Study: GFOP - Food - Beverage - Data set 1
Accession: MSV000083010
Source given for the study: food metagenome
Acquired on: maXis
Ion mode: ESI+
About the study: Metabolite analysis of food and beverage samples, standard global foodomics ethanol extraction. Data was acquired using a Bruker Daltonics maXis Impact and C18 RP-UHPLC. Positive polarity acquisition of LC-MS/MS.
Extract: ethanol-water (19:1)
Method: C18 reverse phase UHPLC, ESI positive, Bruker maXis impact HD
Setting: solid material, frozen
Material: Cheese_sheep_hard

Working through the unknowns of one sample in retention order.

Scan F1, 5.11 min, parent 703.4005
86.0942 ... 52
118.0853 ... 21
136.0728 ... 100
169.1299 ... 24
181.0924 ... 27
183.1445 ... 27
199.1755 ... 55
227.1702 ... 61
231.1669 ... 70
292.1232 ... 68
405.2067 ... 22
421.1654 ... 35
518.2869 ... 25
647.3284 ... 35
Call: Small ions: 118.0853 C5H12NO2+. No formula scored well. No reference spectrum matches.

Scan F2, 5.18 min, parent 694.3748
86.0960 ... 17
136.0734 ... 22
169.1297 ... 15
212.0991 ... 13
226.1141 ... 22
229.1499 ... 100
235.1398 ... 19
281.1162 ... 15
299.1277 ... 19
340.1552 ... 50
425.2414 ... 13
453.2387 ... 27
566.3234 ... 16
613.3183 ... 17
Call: Small ions: 86.0960 C5H12N+. Often a marker: 86.0960 (leucine or isoleucine immonium); isomers are possible. No formula scored well. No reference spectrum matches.

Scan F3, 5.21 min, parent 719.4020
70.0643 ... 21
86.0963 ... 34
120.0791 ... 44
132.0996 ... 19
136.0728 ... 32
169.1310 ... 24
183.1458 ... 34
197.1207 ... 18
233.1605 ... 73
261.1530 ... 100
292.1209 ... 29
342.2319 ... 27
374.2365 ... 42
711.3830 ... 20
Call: Small ions: 86.0963 C5H12N+, 70.0643 C4H8N+. Often a marker: 86.0963 (leucine or isoleucine immonium), 70.0643 (proline immonium); isomers are possible. No formula scored well. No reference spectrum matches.

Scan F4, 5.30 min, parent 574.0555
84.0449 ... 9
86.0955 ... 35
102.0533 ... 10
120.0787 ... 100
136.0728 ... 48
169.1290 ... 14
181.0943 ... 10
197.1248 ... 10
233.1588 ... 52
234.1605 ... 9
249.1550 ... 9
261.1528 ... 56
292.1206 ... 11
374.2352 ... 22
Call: Small ions: 86.0955 C5H12N+, 84.0449 C4H6NO+. Often a marker: 86.0955 (leucine or isoleucine immonium); isomers are possible. No formula scored well. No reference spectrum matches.
